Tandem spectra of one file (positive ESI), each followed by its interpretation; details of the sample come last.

dict(Id=1, ChargeState="1+", PrecursorMz=487.2302, msms={85.029: (295, "C4H5O2+"), 89.006: (121, "C3H5OS+"), 103.021: (118, "C4H7OS+"), 238.089: (153, "C12H16NO2S+"), 270.153: (205, "C14H24NO2S+"), 310.183: (135, "C17H28NO2S+"), 320.204: (145, "C19H30NOS+"), 348.199: (1000, "C20H30NO2S+"), 349.203: 250, 366.209: 153})
Result: Best ion formula, uncertain: C23H39N2O5S2+. RT = 3.6 min.
Ranked candidates for C23H38N2O5S2 [M+H]+: C=C(C)S(=O)(=O)NCCc1ccc(C2(O)CCC(C(C)CNS(=O)(=O)C(C)C)CC2)cc1 (0.08); C=CCS(=O)(=O)NCCc1ccc(C2(O)CCC(C(C)CNS(=O)(=O)C(C)C)CC2)cc1 (0.05); not listed (0.87)

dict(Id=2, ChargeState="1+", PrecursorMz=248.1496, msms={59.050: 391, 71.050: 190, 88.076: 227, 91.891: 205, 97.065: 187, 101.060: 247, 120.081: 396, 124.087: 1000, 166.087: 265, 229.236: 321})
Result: Best ion formula, uncertain: C12H26NS2+. The call may need more than this one scan. RT = 3.7 min

dict(Id=3, ChargeState="1+", PrecursorMz=272.1281, msms={86.097: (41, "C5H12N+"), 123.044: (35, "C7H7O2+"), 147.044: (129, "C9H7O2+"), 153.018: 220, 189.055: (162, "C11H9O3+ (C5H9N lost)"), 203.071: (37, "C12H11O3+ (C4H7N lost)"), 212.107: (46, "C14H14NO+ (C2H4O2 lost)"), 254.118: (55, "C16H16NO2+ (H2O lost)"), 257.104: (80, "C15H15NO3+•"), 272.128: (1000, "C16H18NO3+ (precursor)")})
Result: Ion formula C16H18NO3+; adduct and structure open. RT = 3.7 min

dict(Id=4, ChargeState="1+", PrecursorMz=596.3796, msms={84.045: (83, "C4H6NO+"), 98.060: (45, "C5H8NO+"), 126.055: (453, "C6H8NO2+"), 138.055: (1000, "C7H8NO2+"), 139.059: 62, 144.066: (179, "C6H10NO3+"), 168.066: (311, "C8H10NO3+"), 186.077: (354, "C8H12NO4+"), 204.087: (814, "C8H14NO5+"), 205.091: 64})
Result: [M+H]+ of C32H53NO9; a weak lead is CC(=O)NC1C(OC2CC3C4CCC(C(C)CCC(=O)O)C4(C)CCC3C3(C)CCC(O)CC23)OC(CO)C(O)C1O or something close to it. Likely class: Steroids and steroid derivatives. RT = 3.8 min.
Ranked candidates for C32H53NO9 [M+H]+: CC(=O)NC1C(OC2CC3C4CCC(C(C)CCC(=O)O)C4(C)CCC3C3(C)CCC(O)CC23)OC(CO)C(O)C1O (0.11); CC(=O)NC1C(OC2CCC3(C)C(C2)CC(O)C2C3CCC3(C)C(C(C)CCC(=O)O)CCC23)OC(CO)C(O)C1O (0.08); CC(=O)NC1C(OC2CC3CC(O)CCC3(C)C3CCC4(C)C(C(C)CCC(=O)O)CCC4C23)OC(CO)C(O)C1O (0.05); CC(=O)NC1C(OC2CCC3(C)C(CCC4C3CC(O)C3(C)C(C(C)CCC(=O)O)CCC43)C2)OC(CO)C(O)C1O (0.05); CC(=O)NC1C(OC2CCC3(C)C(C2)C(O)CC2C4CCC(C(C)CCC(=O)O)C4(C)CCC23)OC(CO)C(O)C1O (0.04); not listed (0.67)

dict(Id=5, ChargeState="1+", PrecursorMz=250.1123, msms={69.070: (161, "C5H9+"), 120.081: 34, 134.046: 26, 165.023: 30, 182.050: (1000, "C6H8N5S+ (C5H8 lost)"), 183.054: 57, 184.046: 29, 194.050: (151, "C7H8N5S+ (C4H8 lost)"), 250.112: (633, "C11H16N5S+ (precursor)")})
Result: [M+H]+ of C11H15N5S; best candidate, uncertain: N-(3-methylbut-2-enyl)-2-methylsulfanyl-7H-purin-6-amine, CSc1nc(NCC=C(C)C)c2[nH]cnc2n1. RT = 3.7 min.
Ranked candidates for C11H15N5S [M+H]+: N-(3-methylbut-2-enyl)-2-methylsulfanyl-7H-purin-6-amine, CSc1nc(NCC=C(C)C)c2[nH]cnc2n1 (0.62); not listed (0.38)

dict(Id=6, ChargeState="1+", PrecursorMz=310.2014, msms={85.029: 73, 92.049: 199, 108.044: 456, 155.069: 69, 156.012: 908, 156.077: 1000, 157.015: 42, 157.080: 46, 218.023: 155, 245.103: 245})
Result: Ion formula C17H28NO4+; adduct and structure open. A better scan would help confirm this. RT = 3.4 min

dict(Id=7, ChargeState="1+", PrecursorMz=201.0471, msms={81.070: 53, 128.144: 134, 131.975: 188, 165.070: (297, "C13H9+ (HCl lost)"), 166.078: (1000, "C13H10+•"), 167.081: 85, 172.076: 103, 183.081: 65, 184.206: 61, 201.047: (984, "C13H10Cl+ (precursor)")})
Result: Ion formula C13H10Cl+; adduct and structure open. A better scan would help confirm this. RT = 3.7 min.
Ranked candidates for C13H11ClO [M+H-H2O]+: 4-Chlorobenzhydrol, OC(c1ccccc1)c1ccc(Cl)cc1 (0.30); (2-chlorophenyl)(phenyl)methanol, OC(c1ccccc1)c1ccccc1Cl (0.13); (3-chlorophenyl)-phenylmethanol, OC(c1ccccc1)c1cccc(Cl)c1 (0.03); not listed (0.54)

dict(Id=8, ChargeState="1+", PrecursorMz=530.3608, msms={91.890: 80, 109.101: (49, "C8H13+"), 110.071: (842, "C5H8N3+"), 156.077: (1000, "C6H10N3O2+"), 157.080: 60, 225.832: 56, 300.241: 71, 512.349: (110, "C30H46N3O4+ (H2O lost)"), 513.352: 54, 530.360: (202, "C30H48N3O5+ (precursor)")})
Result: [M+H]+ of C30H47N3O5; probably His-CDCA, CC(CCC(=O)NC(Cc1cnc[nH]1)C(=O)O)C1CCC2C3C(O)CC4CC(O)CCC4(C)C3CCC12C or a near isomer. RT = 3.7 min

dict(Id=9, ChargeState="1+", PrecursorMz=953.3303, msms={215.048: 30, 241.134: 34, 285.124: (70, "C16H17N2O3+"), 299.139: (1000, "C17H19N2O3+"), 300.143: 184, 301.155: 38, 303.134: (143, "C16H19N2O4+"), 475.172: 117, 730.904: 31, 763.504: 31})
Result: C45H53N4O19+; most likely C45H52N4O19 as [M+H]+. No structure assigned. RT = 3.6 min

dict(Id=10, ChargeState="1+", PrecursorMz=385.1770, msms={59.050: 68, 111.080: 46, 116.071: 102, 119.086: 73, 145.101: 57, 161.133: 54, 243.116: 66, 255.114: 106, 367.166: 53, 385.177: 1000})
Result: Ranked ion formulas (unconfirmed): C21H25N2O5+ 0.55. If right, neutral C21H24N2O5, [M+H]+. If C21H25N2O5+: fragment formulas: 367.166 C21H23N2O4+, 255.114 C15H15N2O2+, 161.133 C12H17+, 145.101 C11H13+, 119.086 C9H11+, 116.071 C5H10NO2+, 111.080 C7H11O+, 59.050 C3H7O+. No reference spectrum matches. RT = 3.4 min

dict(Id=11, ChargeState="1+", PrecursorMz=191.1647, msms={57.070: (190, "C4H9+"), 59.050: (1000, "C3H7O+"), 60.053: 42, 100.025: 42, 100.076: 31, 105.070: 34, 110.009: 45, 119.049: 214, 128.020: 356, 146.030: 38})
Result: C10H23O3+; most likely C10H22O3 as [M+H]+. No structure assigned. RT = 3.6 min.
Ranked candidates for C10H22O3 [M+H]+: 1-(1-butoxypropan-2-yloxy)propan-2-ol, CCCCOCC(C)OCC(C)O (0.27); 2-(2-butoxypropoxy)propan-1-ol, CCCCOC(C)COC(C)CO (0.05); 3-(3-butoxypropoxy)propan-1-ol, CCCCOCCCOCCCO (in silico) (0.03); 1-(2-butoxypropoxy)propan-2-ol, CCCCOC(C)COCC(C)O (0.03); not listed (0.62)

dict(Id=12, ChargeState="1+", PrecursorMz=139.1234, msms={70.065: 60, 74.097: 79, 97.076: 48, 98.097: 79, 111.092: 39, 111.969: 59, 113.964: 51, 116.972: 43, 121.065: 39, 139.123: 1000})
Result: Best ion formula, uncertain: C8H15N2+. The call may need more than this one scan. RT = 3.6 min

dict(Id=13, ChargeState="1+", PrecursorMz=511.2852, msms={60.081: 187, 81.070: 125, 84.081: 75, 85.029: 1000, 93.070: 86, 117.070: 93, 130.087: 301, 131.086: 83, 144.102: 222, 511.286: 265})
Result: Low-mass fragments fit 144.102 C7H14NO2+, 131.086 C10H11+, 130.087 C6H12NO2+, 117.070 C9H9+, 93.070 C7H9+, 85.029 C4H5O2+, 84.081 C5H10N+, 81.070 C6H9+, 60.081 C3H10N+. Often a marker: 85.029 (the acylcarnitine marker); isomers are possible. Ranked ion formulas (unconfirmed): C26H43N2O6S+ 0.17. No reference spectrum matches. RT = 3.5 min

dict(Id=14, ChargeState="1+", PrecursorMz=312.2173, msms={60.081: (159, "C3H10N+"), 67.055: (57, "C5H7+"), 81.070: (58, "C6H9+"), 85.029: (1000, "C4H5O2+"), 93.070: (57, "C7H9+"), 95.086: (75, "C7H11+"), 109.102: (63, "C8H13+"), 131.050: (80, "C9H7O+"), 133.102: (63, "C10H13+"), 312.217: (238, "C17H30NO4+ (precursor)")})
Result: Ion formula C17H30NO4+; adduct and structure open. Likely class: Fatty Acyls. RT = 3.5 min

dict(Id=15, ChargeState="1+", PrecursorMz=292.1581, msms={60.081: (259, "C3H10N+"), 69.070: (266, "C5H9+"), 81.070: (250, "C6H9+"), 85.029: (1000, "C4H5O2+"), 93.070: (229, "C7H9+"), 95.086: (291, "C7H11+"), 107.086: (242, "C8H11+"), 135.117: (587, "C10H15+"), 153.128: (822, "C10H17O+"), 275.131: (346, "C13H23O4S+ (NH3 lost)")})
Result: C13H26NO4S+; most likely C13H25NO4S as [M+H]+. No structure assigned. Likely class: Carboxylic acids and derivatives. A better scan would help confirm this. RT = 3.5 min.
Ranked candidates for C13H25NO4S [M+H]+: CCCCCCCCC(SCC(N)C(=O)O)C(=O)O (in silico) (0.10); not listed (0.90)

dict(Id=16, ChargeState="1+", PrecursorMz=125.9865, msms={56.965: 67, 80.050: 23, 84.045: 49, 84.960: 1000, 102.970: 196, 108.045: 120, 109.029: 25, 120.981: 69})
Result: Probably not a sample metabolite as such: calcium adduct ion, CaC3H4NO2+. RT = 3.5 min

dict(Id=17, ChargeState="1+", PrecursorMz=587.2861, msms={89.060: 337, 110.072: (547, "C5H8N3+"), 156.077: (1000, "C6H10N3O2+"), 343.165: (326, "C19H23N2O4+"), 346.191: (435, "C22H24N3O+"), 348.207: (535, "C22H26N3O+"), 406.213: (325, "C24H28N3O3+"), 421.236: 273, 464.218: (748, "C26H30N3O5+"), 465.225: 790})
Result: C33H39N4O6+; most likely C33H38N4O6 as [M+H]+. No structure assigned. Likely class: Tetrapyrroles and derivatives. A better scan would help confirm this. RT = 3.7 min.
Ranked candidates for C33H38N4O6 [M+H]+: C=CC1=C(C)C(Cc2[nH]c(C=c3[nH]c(=CC4=NC(=O)C(C)C4=CC)c(C)c3CCC(=O)O)c(CCC(=O)O)c2C)NC1=O (0.29); not listed (0.71)

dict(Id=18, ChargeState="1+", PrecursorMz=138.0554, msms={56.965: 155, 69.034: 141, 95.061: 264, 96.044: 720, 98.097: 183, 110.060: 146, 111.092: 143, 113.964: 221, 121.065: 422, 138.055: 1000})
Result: Ion formula C7H8NO2+; adduct and structure open. A better scan would help confirm this. RT = 3.5 min

dict(Id=19, ChargeState="1+", PrecursorMz=143.1546, msms={70.013: 108, 72.081: (348, "C4H10N+ (C4H9N lost)"), 79.018: 388, 84.960: 447, 88.023: 218, 100.112: (880, "C6H14N+ (C2H5N lost)"), 114.115: 1000, 120.024: 143, 121.966: 199, 143.155: (194, "C8H19N2+ (precursor)")})
Result: C8H19N2+; most likely C8H18N2 as [M+H]+. No structure assigned. RT = 3.7 min

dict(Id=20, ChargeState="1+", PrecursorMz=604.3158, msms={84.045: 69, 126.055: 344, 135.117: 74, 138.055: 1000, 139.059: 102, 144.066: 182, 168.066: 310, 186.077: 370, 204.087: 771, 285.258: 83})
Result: Low-mass fragments fit 168.066 C8H10NO3+, 144.066 C6H10NO3+, 138.055 C7H8NO2+, 135.117 C10H15+, 126.055 C6H8NO2+, 84.045 C4H6NO+. Ranked ion formulas (unconfirmed): C29H50NO10S+ 0.45. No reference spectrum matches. RT = 3.4 min

dict(Id=21, ChargeState="1+", PrecursorMz=777.2981, msms={91.889: 31, 241.133: 36, 243.112: (53, "C14H15N2O2+"), 271.144: 29, 285.123: (96, "C16H17N2O3+"), 299.139: (1000, "C17H19N2O3+"), 300.143: 183, 303.134: (125, "C16H19N2O4+"), 431.263: 24, 475.173: (103, "C23H27N2O9+")})
Result: C39H45N4O13+; most likely C39H44N4O13 as [M+H]+. No structure assigned. Likely class: Tetrapyrroles and derivatives. RT = 3.8 min

dict(Id=22, ChargeState="1+", PrecursorMz=408.3109, msms={107.086: (62, "C8H11+"), 147.117: (59, "C11H15+"), 159.117: (52, "C12H15+"), 213.164: (98, "C16H21+"), 319.242: (54, "C24H31+ (H11NO4 lost)"), 337.253: (114, "C24H33O+ (H9NO3 lost)"), 355.264: (1000, "C24H35O2+ (2 H2O + NH3 lost)"), 356.267: 255, 373.274: (137, "C24H37O3+ (H2O + NH3 lost)"), 374.278: 56})
Result: [M+NH4]+ of C24H38O4; a weak lead is 7alpha-hydroxy-3-oxo-5beta-cholan-24-oate, CC(CCC(=O)O)C1CCC2C3C(O)CC4CC(=O)CCC4(C)C3CCC12C or something close to it. Likely class: Steroids and steroid derivatives. RT = 3.8 min.
Ranked candidates for C24H38O4 [M+NH4]+: Apocholic acid, CC(CCC(=O)O)C1CCC2=C3CCC4CC(O)CCC4(C)C3CC(O)C21C (0.30); 7alpha-hydroxy-3-oxo-5beta-cholan-24-oate, CC(CCC(=O)O)C1CCC2C3C(O)CC4CC(=O)CCC4(C)C3CCC12C (0.12); not listed (0.58)

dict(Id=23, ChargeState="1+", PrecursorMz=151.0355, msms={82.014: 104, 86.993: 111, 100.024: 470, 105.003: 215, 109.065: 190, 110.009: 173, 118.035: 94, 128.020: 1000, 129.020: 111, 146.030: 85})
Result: Probably not a sample metabolite as such: magnesium adduct ion, MgC5H7N2O2+. RT = 3.4 min

dict(Id=24, ChargeState="1+", PrecursorMz=653.4013, msms={84.045: (153, "C4H6NO+"), 126.055: (709, "C6H8NO2+"), 127.059: 41, 138.055: (827, "C7H8NO2+"), 139.059: 62, 144.066: (161, "C6H10NO3+"), 168.066: (258, "C8H10NO3+"), 186.077: (313, "C8H12NO4+"), 204.087: (1000, "C8H14NO5+"), 205.090: 88})
Result: [M+H]+ of C34H56N2O10; a weak lead is CC(=O)NC1C(OC2CCC3(C)C(C2)CC(O)C2C3CCC3(C)C(C(C)CCC(=O)NCC(=O)O)CCC23)OC(CO)C(O)C1O or something close to it. Likely class: Steroids and steroid derivatives. RT = 3.5 min.
Ranked candidates for C34H56N2O10 [M+H]+: CC(=O)NC1C(OC2CC3CC(O)CCC3(C)C3CCC4(C)C(C(C)CCC(=O)NCC(=O)O)CCC4C23)OC(CO)C(O)C1O (0.30); CC(=O)NC1C(OC2CCC3(C)C(C2)CC(O)C2C3CCC3(C)C(C(C)CCC(=O)NCC(=O)O)CCC23)OC(CO)C(O)C1O (0.20); not listed (0.50)

dict(Id=25, ChargeState="1+", PrecursorMz=171.1857, msms={72.081: (112, "C4H10N+ (C6H13N lost)"), 86.097: (70, "C5H12N+ (C5H11N lost)"), 88.953: 63, 89.071: 62, 100.112: (785, "C6H14N+ (C4H9N lost)"), 113.108: (256, "C6H13N2+ (C4H10 lost)"), 128.144: (59, "C8H18N+ (C2H5N lost)"), 142.147: 1000, 143.150: 79, 171.186: (218, "C10H23N2+ (precursor)")})
Result: C10H23N2+; most likely C10H22N2 as [M+H]+. No structure assigned. RT = 3.6 min.
Ranked candidates for C10H22N2 [M+H]+: N,N,N',N'-tetraethylethene-1,2-diamine, CCN(C=CN(CC)CC)CC (0.17); not listed (0.83)

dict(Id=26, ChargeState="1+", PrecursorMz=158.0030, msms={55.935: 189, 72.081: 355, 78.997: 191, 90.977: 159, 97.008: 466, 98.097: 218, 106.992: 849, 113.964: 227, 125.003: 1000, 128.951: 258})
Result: No formula scored well. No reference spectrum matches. RT = 3.5 min

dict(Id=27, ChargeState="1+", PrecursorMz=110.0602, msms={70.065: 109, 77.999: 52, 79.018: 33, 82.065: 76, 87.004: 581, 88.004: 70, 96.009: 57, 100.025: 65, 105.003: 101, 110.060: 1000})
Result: Best ion formula, uncertain: C6H8NO+. Possibly formed in the source. RT = 3.6 min

dict(Id=28, ChargeState="1+", PrecursorMz=935.3204, msms={91.889: 132, 297.124: (1000, "C17H17N2O3+"), 298.126: 206, 299.139: (495, "C17H19N2O3+"), 475.174: 90, 488.550: 97, 583.255: 152, 827.980: 88, 900.649: 91, 930.755: 91})
Result: C45H51N4O18+; most likely C45H50N4O18 as [M+H]+. No structure assigned. A better scan would help confirm this. RT = 3.6 min

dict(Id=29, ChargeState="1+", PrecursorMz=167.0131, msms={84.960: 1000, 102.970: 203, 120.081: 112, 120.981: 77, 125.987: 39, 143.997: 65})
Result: Probably not a sample metabolite as such: calcium adduct ion, CaC5H7N2O2+. RT = 3.7 min

dict(Id=30, ChargeState="1+", PrecursorMz=227.1754, msms={81.070: (51, "C6H9+"), 83.086: (96, "C6H11+"), 90.977: 674, 100.112: (1000, "C6H14N+"), 101.115: 62, 107.086: (47, "C8H11+"), 109.102: (48, "C8H13+"), 184.100: 106, 209.165: (247, "C12H21N2O+ (H2O lost)"), 227.175: (462, "C12H23N2O2+ (precursor)")})
Result: C12H23N2O2+; most likely C12H22N2O2 as [M+H]+. No structure assigned. A better scan would help confirm this. RT = 3.6 min

dict(Id=31, ChargeState="1+", PrecursorMz=417.1787, msms={81.070: (271, "C6H9+"), 95.086: (174, "C7H11+"), 111.044: (182, "C6H7O2+"), 129.055: (219, "C6H9O3+"), 147.066: (184, "C6H11O4+"), 188.069: (231, "C9H11NNaO2+"), 201.113: (268, "C10H17O4+"), 279.232: 152, 294.110: (1000, "C16H17NNaO3+"), 417.178: (398, "C23H26N2NaO4+ (precursor)")})
Result: Best ion formula, uncertain: C23H26N2NaO4+. RT = 3.7 min

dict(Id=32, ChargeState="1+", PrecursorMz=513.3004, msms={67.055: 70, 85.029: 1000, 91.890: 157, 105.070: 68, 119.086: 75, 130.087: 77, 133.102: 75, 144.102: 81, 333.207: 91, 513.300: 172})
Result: Low-mass fragments fit 144.102 C7H14NO2+, 133.102 C10H13+, 130.087 C6H12NO2+, 119.086 C9H11+, 105.070 C8H9+, 85.029 C4H5O2+, 67.055 C5H7+. Ranked ion formulas (unconfirmed): C26H45N2O6S+ 0.27. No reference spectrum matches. RT = 3.6 min

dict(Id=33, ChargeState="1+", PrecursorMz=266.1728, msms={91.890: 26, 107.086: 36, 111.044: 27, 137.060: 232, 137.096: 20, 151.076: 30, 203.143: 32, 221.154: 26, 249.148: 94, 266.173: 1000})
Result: No formula scored well. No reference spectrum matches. RT = 3.8 min

dict(Id=34, ChargeState="1+", PrecursorMz=274.1440, msms={86.097: (148, "C5H12N+"), 112.076: (75, "C6H10NO+"), 123.044: (98, "C7H7O2+"), 147.044: (64, "C9H7O2+"), 152.107: (73, "C9H14NO+"), 161.060: (88, "C10H9O2+"), 189.055: (772, "C11H9O3+ (C5H11N lost)"), 190.058: 92, 203.071: (171, "C12H11O3+ (C4H9N lost)"), 274.144: (1000, "C16H20NO3+ (precursor)")})
Result: [M+H]+ of C16H19NO3; best candidate, uncertain: O=C(C=CC=Cc1ccc(O)c(O)c1)N1CCCCC1. RT = 3.6 min.
Ranked candidates for C16H19NO3 [M+H]+: O=C(C=CC=Cc1ccc(O)c(O)c1)N1CCCCC1 (0.66); not listed (0.34)

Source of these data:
Organism or sample type: Homo sapiens
Acquired on: Q Exactive
Preparation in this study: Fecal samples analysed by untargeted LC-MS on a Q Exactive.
Clinical group: inflammatory bowel disease
Material: feces
Data set: IBD Stool Samples Metabolomics
